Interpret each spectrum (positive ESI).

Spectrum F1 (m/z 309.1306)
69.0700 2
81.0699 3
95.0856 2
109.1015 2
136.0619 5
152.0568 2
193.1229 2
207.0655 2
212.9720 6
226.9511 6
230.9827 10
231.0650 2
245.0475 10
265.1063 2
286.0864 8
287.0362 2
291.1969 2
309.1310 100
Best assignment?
Tentative composition C14H22NaO6+. This scan alone may not settle the call. Observed at 85 s.

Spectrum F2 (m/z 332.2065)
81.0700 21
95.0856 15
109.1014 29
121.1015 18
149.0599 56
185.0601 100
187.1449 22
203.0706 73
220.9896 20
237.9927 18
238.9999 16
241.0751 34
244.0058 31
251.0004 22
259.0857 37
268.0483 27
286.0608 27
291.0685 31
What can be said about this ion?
Tentative composition C16H30NO6+. This scan alone may not settle the call. Much of the strong signal is not assigned to this ion. Observed at 108 s.

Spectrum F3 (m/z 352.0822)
118.0650 4 C8H8N+
130.0652 5 C9H8N+
136.0620 6
148.0755 3
172.0756 3
178.0417 5 C10H9ClN+
190.0866 9 C11H12NO2+
245.0244 7 C10H11Cl2N2O+
257.0246 16 C11H11Cl2N2O+
258.0064 3
269.0247 6 C12H11Cl2N2O+
281.0246 3
287.0349 94 C12H13Cl2N2O2+
288.0377 8
299.0349 100 C13H13Cl2N2O2+
300.0387 10
317.0453 18 C13H15Cl2N2O3+
335.0541 3
Best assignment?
[M+NH4]+ of C13H16Cl2N2O4; best candidate, uncertain: CC(=O)Nc1ccc(C(O)C(CO)NC(=O)C(Cl)Cl)cc1. Likely class: Benzene and substituted derivatives. Confidence 0.67. Observed at 96 s.
Candidates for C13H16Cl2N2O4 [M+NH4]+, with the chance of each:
  CC(=O)Nc1ccc(C(O)C(CO)NC(=O)C(Cl)Cl)cc1: 0.67
  CC(=O)Nc1cccc(C(O)C(CO)NC(=O)C(Cl)Cl)c1 (in silico): 0.03
  something else: 0.30

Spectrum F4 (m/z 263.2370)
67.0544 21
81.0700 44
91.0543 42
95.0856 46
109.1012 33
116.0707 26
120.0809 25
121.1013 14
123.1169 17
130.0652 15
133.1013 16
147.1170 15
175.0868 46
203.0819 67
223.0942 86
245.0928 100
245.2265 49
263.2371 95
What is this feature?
Neutral losses: H2O to 245.2265. Small ions: 147.1170 C11H15+, 133.1013 C10H13+, 123.1169 C9H15+, 109.1012 C8H13+, 95.0856 C7H11+, 91.0543 C7H7+, 81.0700 C6H9+, 67.0544 C5H7+. Commonly read as 91.0543 (benzyl or tropylium), though other structures fit. Observed at 98 s.

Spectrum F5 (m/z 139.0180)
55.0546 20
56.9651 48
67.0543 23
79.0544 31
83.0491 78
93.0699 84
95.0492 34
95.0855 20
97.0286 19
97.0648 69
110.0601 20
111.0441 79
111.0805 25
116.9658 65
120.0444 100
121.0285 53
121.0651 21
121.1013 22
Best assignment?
No confident match or formula. Observed at 96 s.

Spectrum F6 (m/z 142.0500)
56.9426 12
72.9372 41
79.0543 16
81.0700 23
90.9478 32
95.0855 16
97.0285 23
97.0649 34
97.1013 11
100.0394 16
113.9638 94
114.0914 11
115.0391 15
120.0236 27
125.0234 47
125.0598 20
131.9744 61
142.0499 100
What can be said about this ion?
Ion formula C6H8NO3+; adduct and structure open. This scan alone may not settle the call. Much of the strong signal is not assigned to this ion. Observed at 86 s.

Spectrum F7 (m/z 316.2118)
62.0603 6 C2H8NO+
81.0700 5 C6H9+
84.0809 3
102.0915 100 C5H12NO+
103.0947 3
115.0390 4
123.1169 23 C9H15+
128.1071 4
184.1699 2
216.1233 6 C10H18NO4+
287.0349 4
299.0350 4
316.2119 67 precursor
What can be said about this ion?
Likely formula C16H29NO5 ([M+H]+, ion C16H30NO5+). Confidence 0.89. Observed at 109 s.
Candidates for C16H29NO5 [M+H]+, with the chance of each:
  COC(=O)CCC(=O)OCCN1C(C)(C)CC(O)CC1(C)C: 0.11
  CC1(C)CC(OC(=O)CCCC(=O)O)CC(C)(C)N1CCO (in silico): 0.03
  COC(=O)CCC(=O)OC1CC(C)(C)N(CCO)C(C)(C)C1 (in silico): 0.03
  something else: 0.83

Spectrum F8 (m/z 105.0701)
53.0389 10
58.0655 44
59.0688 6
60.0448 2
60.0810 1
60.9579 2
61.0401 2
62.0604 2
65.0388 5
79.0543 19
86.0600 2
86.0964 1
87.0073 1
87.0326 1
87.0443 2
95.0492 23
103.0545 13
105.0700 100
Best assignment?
Ion formula C8H9+; adduct and structure open. Observed at 92 s.

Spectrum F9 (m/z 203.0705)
62.0603 3
81.0699 3
93.0699 2
120.0890 2
121.1012 5
129.0700 3
138.0997 3
144.0809 5
148.0838 4
157.0648 21 C11H9O+
166.0945 13
167.1068 3
175.0751 2
184.1052 7
185.0598 100 C12H9O2+
186.0633 8
203.0700 28 precursor
Identity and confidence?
Likely formula C12H10O3 ([M+H]+, ion C12H11O3+). Confidence 0.85. Observed at 96 s.

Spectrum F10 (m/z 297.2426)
57.0702 31 C4H9+
67.0544 43 C5H7+
69.0700 37 C5H9+
71.0856 61 C5H11+
81.0700 79 C6H9+
83.0856 34 C6H11+
87.0442 32 C4H7O2+
89.0598 48
93.0699 30 C7H9+
95.0856 69 C7H11+
97.1012 37 C7H13+
99.0805 58 C6H11O+
103.0390 73 C4H7O3+
107.0856 31 C8H11+
109.1013 41 C8H13+
135.1169 34 C10H15+
256.2639 52
279.2319 100 C18H31O2+
Identity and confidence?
Tentatively the lipid FA 18:2;O (C18H32O3, [M+H]+). Confidence 0.51. Observed at 90 s.

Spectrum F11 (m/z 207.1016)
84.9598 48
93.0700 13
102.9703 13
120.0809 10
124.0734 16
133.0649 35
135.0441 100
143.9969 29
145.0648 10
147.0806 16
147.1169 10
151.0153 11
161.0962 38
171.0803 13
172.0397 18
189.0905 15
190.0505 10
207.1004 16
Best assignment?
Neutral losses: H2O to 189.0905, 2 H2O to 171.0803, CH2O2 to 161.0962, C2H4O2 to 147.0806. Small ions: 147.1169 C11H15+, 93.0700 C7H9+. Observed at 97 s.

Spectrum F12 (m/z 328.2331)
89.0597 69 C4H9O2+
107.0702 2
133.0860 52 C6H13O3+
134.0895 2
177.1122 21 C8H17O4+
195.1228 4 C8H19O5+
239.1494 3
283.0139 3
283.1752 100 C12H27O7+
284.1787 8
328.2336 11 precursor
Annotation?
[M+NH4]+ of C14H30O7; best candidate, uncertain: CCOCCOCCOCCOCCOCCOCCO. Likely class: Organooxygen compounds. Confidence 0.63. Observed at 89 s.
Candidates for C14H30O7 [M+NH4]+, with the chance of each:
  CCOCCOCCOCCOCCOCCOCCO: 0.63
  something else: 0.37

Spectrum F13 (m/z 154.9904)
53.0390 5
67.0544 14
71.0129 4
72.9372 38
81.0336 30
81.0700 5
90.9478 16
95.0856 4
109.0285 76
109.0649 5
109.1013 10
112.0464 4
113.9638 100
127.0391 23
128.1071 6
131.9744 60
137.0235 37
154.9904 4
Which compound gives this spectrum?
Likely iron adduct ion: FeC4H7N2O+. Confidence 0.93. Observed at 100 s.

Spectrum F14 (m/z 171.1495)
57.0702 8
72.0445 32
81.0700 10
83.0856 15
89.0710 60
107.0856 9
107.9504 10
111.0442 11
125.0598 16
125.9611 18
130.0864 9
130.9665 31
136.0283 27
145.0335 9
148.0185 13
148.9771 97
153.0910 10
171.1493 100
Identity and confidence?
Ion formula C9H19N2O+; adduct and structure open. This scan alone may not settle the call. Observed at 106 s.

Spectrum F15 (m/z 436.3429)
57.0702 13 C4H9+
60.0559 3
71.0857 19 C5H11+
100.1119 3
103.0615 41
130.0645 3
149.0233 100 C8H5O3+
167.0341 17 C8H7O4+
217.0370 4
235.0493 4
257.0698 6
270.0420 4
272.0811 12
275.0803 4
288.0523 5
371.0348 11
372.0388 29
373.0313 21
What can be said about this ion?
[M+NH4]+ of C26H42O4; a weak lead is Diisononyl phthalate, CC(C)CCCCCCOC(=O)c1ccccc1C(=O)OCCCCCCC(C)C or something close to it. Likely class: Benzene and substituted derivatives. This scan alone may not settle the call. Confidence 0.56. Observed at 93 s.
Candidates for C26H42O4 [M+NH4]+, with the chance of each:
  Diisononyl phthalate, CC(C)CCCCCCOC(=O)c1ccccc1C(=O)OCCCCCCC(C)C: 0.41
  bis(3,5,5-trimethylhexyl) benzene-1,3-dicarboxylate, CC(CCOC(=O)c1cccc(C(=O)OCCC(C)CC(C)(C)C)c1)CC(C)(C)C: 0.05
  bis(7-methyloctyl) benzene-1,4-dicarboxylate, CC(C)CCCCCCOC(=O)c1ccc(C(=O)OCCCCCCC(C)C)cc1: 0.04
  bis(2-ethylheptyl) benzene-1,4-dicarboxylate, CCCCCC(CC)COC(=O)c1ccc(C(=O)OCC(CC)CCCCC)cc1: 0.04
  Dinonyl phthalate, CCCCCCCCCOC(=O)c1ccccc1C(=O)OCCCCCCCCC: 0.04
  something else: 0.42

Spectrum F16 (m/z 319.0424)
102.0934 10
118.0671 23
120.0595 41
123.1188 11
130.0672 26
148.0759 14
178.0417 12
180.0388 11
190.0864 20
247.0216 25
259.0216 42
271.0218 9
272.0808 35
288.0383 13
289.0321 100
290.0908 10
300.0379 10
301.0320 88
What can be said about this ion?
Likely metal adduct ion. Confidence 0.62. Observed at 105 s.

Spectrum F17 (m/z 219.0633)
81.0699 13 C6H9+
95.0856 8 C7H11+
113.0596 8 C6H9O2+
121.1014 9
133.0650 23 C9H9O+
136.0282 13
149.0599 92 C9H9O2+
151.0728 8
159.0916 16
159.1170 8
160.0757 25
161.1326 11
173.0961 9
179.0703 23 C10H11O3+
191.0705 15
201.0531 65 C10H10NaO3+
201.1637 9
219.0639 100 precursor
Identity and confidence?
Likely formula C10H12O4 ([M+Na]+, ion C10H12NaO4+). Confidence 0.80. Observed at 108 s.

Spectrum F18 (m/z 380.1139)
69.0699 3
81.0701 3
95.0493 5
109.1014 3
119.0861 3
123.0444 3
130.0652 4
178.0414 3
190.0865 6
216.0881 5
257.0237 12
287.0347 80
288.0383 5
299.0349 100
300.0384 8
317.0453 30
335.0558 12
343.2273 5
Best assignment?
Neutral losses: C2H7N to 335.0558. Ranked ion formulas (unconfirmed): C21H18NO6+ (76% of fragment height). Observed at 95 s.

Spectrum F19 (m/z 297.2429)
67.0544 23 C5H7+
69.0700 20 C5H9+
71.0857 38 C5H11+
81.0700 49 C6H9+
83.0856 19 C6H11+
87.0441 35 C4H7O2+
89.0598 68
95.0856 37 C7H11+
97.1013 20 C7H13+
99.0805 34 C6H11O+
103.0391 100 C4H7O3+
109.1014 27 C8H13+
121.1012 23
133.0860 32
147.1169 18 C11H15+
256.2635 31
257.0482 26
279.2316 53 C18H31O2+
Annotation?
Ion formula C18H33O3+; adduct and structure open. This scan alone may not settle the call. Confidence 0.98. Observed at 101 s.

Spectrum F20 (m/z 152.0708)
67.0544 8 C5H7+
79.0543 10 C6H7+
81.0700 7 C6H9+
83.0492 9 C5H7O+
93.0700 9 C7H9+
107.0493 6 C7H7O+
107.0856 14
110.0601 100 C6H8NO+
111.0442 21 C6H7O2+
111.0805 7
111.9684 10
125.0598 8 C7H9O2+
125.0710 5
125.0962 6
129.9790 6
135.0806 10
135.0918 7
152.0704 21 precursor
Best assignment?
Likely formula C8H9NO2 ([M+H]+, ion C8H10NO2+). Confidence 0.82. Observed at 108 s.
Candidates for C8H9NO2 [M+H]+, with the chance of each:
  Acetaminophen, CC(=O)Nc1ccc(O)cc1: 0.30
  3-Acetamidophenol, CC(=O)Nc1cccc(O)c1: 0.08
  something else: 0.62

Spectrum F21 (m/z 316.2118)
57.0702 2
81.0699 2
84.0808 2 C5H10N+
85.0648 3 C5H9O+
99.0440 2
102.0914 19 C5H12NO+
115.0390 3 C5H7O3+
116.1070 2
123.1169 7 C9H15+
144.0655 2
159.0652 12 C7H11O4+
176.0919 17 C7H14NO4+
216.1232 59 C10H18NO4+
217.1265 4
257.0244 2
287.0349 5
299.0350 4
316.2117 100 precursor
Which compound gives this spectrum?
[M+H]+ of C16H29NO5; best candidate, uncertain: COC(=O)CCC(=O)OCCN1C(C)(C)CC(O)CC1(C)C. Confidence 0.64. Observed at 87 s.
Candidates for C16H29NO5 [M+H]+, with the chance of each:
  COC(=O)CCC(=O)OCCN1C(C)(C)CC(O)CC1(C)C: 0.64
  C=C(CC(=O)OC)OOCCN1C(C)(C)CC(O)CC1(C)C: 0.06
  COC(=O)CCC(=O)OCCN1C(C)(C)CCC(O)C1(C)C: 0.03
  something else: 0.27

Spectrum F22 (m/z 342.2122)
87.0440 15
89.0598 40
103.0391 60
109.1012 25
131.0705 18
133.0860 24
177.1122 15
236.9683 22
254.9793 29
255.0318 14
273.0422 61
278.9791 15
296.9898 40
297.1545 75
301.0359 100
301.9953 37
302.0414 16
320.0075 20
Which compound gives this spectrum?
Tentative composition C14H32NO8+. This scan alone may not settle the call. Much of the strong signal is not assigned to this ion. Observed at 98 s.

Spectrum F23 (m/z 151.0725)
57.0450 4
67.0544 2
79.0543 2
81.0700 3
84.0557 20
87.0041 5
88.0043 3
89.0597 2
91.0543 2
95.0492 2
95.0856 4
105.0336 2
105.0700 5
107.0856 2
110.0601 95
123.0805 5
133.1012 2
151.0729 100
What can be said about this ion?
Small ions: 110.0601 C6H8NO+, 84.0557 C3H6N3+. Observed at 87 s.

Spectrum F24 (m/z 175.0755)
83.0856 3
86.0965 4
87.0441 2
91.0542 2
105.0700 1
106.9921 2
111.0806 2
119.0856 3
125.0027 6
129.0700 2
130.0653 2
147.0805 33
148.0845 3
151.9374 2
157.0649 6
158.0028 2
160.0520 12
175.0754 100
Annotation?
Neutral losses: H2O to 157.0649, CO to 147.0805. Small ions: 130.0653 C9H8N+, 129.0700 C10H9+, 119.0856 C9H11+, 91.0542 C7H7+, 86.0965 C5H12N+. Observed at 104 s.

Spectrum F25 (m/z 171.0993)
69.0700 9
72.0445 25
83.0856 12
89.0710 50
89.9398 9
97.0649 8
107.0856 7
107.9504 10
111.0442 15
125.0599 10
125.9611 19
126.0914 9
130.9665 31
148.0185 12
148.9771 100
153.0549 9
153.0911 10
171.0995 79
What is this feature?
Small ions: 126.0914 C7H12NO+, 125.0599 C7H9O2+, 111.0442 C6H7O2+, 97.0649 C6H9O+. Observed at 87 s.

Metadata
Source: Alternaria
MS platform: Q Exactive
Method: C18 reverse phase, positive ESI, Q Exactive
Extract: ethyl acetate
Material: fungal culture extract
Time: 3 weeks
Title: Chemical and Genetic Fungal Diversity
